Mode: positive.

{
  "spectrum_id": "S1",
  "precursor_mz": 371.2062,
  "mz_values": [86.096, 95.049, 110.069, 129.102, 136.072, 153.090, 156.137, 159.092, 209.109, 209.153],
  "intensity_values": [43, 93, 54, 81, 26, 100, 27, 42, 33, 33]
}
Mass differences fit C6H10O5 to 209.153. By mass alone: 129.102 C6H13N2O+, 95.049 C6H7O+, 86.096 C5H12N+. Observed at 196 s.

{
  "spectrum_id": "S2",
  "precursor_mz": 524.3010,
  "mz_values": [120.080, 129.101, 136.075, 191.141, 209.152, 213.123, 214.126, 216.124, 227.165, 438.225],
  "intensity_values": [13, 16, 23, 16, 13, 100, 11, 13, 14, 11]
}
By mass alone: 120.080 C8H10N+. Observed at 194 s.

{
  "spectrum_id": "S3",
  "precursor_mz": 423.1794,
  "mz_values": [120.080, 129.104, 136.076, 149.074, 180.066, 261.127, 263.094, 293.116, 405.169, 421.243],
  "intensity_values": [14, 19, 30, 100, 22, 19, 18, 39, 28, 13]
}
Mass differences fit H2O to 405.169, C6H10O5 to 261.127. By mass alone: 136.076 C8H10NO+, 120.080 C8H10N+. Ranked ion formulas (unconfirmed): C17H31N2O8S+, score 0.26. Observed at 195 s.

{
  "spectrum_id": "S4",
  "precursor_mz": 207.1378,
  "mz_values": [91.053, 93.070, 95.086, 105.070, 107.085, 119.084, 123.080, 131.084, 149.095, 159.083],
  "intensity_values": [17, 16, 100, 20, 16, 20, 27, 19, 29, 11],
  "assignment": ["C7H7+", "C7H9+", "C7H11+", "C8H9+", "C8H11+", "C9H11+ (loss of C4H8O2)", "C8H11O+ (loss of C5H8O)", "", "C10H13O+ (loss of C3H6O)", ""]
}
Likely formula C13H18O2 ([M+H]+, ion C13H19O2+). Confidence 0.80. Observed at 190 s.
Chance of each structure for C13H18O2 [M+H]+: 4-Oxo-b-ionone, CC(=O)C=CC1=C(C)C(=O)CCC1(C)C, p=0.06 | 3,5,5-trimethyl-4-[(E)-3-oxobut-1-enyl]cyclohex-3-en-1-one, CC(=O)C=CC1=C(C)CC(=O)CC1(C)C, p=0.04 | something else, p=0.90

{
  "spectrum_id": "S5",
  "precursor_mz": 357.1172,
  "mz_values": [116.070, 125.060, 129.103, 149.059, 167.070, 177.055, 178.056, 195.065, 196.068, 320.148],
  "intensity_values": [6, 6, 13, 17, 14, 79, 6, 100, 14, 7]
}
Mass differences fit C6H10O5 to 195.065, C6H12O6 to 177.055. By mass alone: 167.070 C9H11O3+, 125.060 C7H9O2+, 116.070 C5H10NO2+. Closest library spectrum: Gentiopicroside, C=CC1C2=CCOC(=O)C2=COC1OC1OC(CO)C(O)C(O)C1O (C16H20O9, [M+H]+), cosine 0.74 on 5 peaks; too weak to name it. Observed at 195 s.

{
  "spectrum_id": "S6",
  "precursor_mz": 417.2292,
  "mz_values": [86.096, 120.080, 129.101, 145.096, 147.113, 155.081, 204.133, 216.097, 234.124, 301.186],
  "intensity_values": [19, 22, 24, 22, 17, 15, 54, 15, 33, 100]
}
By mass alone: 120.080 C8H10N+, 86.096 C5H12N+. Observed at 186 s.

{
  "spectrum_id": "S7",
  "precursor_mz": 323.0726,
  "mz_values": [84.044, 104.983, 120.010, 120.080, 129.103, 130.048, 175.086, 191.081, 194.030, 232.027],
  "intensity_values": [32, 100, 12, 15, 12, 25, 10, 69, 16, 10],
  "assignment": ["C4H6NO+", "", "C3H6NO2S+", "C8H10N+", "C6H13N2O+", "", "C10H11N2O+", "C10H11N2O2+", "C6H12NO2S2+", "C8H10NO5S+ (loss of C3H9NS)"]
}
[M+H]+ of C11H18N2O5S2; best candidate, uncertain: gamma-glutamyl-S-allylmercaptocysteine, C=CCSSCC(NC(=O)CCC(N)C(=O)O)C(=O)O. Confidence 0.70. Observed at 192 s.
Chance of each structure for C11H18N2O5S2 [M+H]+: gamma-glutamyl-S-allylmercaptocysteine, C=CCSSCC(NC(=O)CCC(N)C(=O)O)C(=O)O, p=0.70 | something else, p=0.30

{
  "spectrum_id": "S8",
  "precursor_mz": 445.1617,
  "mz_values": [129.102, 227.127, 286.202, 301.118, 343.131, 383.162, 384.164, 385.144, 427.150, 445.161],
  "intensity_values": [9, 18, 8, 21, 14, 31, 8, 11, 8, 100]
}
Mass differences fit H2O to 427.150. By mass alone: 129.102 C6H13N2O+. Observed at 194 s.

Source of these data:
Source given for the study: food metagenome
Instrument: maXis
Study design: Untargeted metabolomics of diverse complex food samples, including condiments, sauces, spices and sweeteners, extracted with ethanol. The study is a survey of food chemistry with no designed group comparison.
Preparation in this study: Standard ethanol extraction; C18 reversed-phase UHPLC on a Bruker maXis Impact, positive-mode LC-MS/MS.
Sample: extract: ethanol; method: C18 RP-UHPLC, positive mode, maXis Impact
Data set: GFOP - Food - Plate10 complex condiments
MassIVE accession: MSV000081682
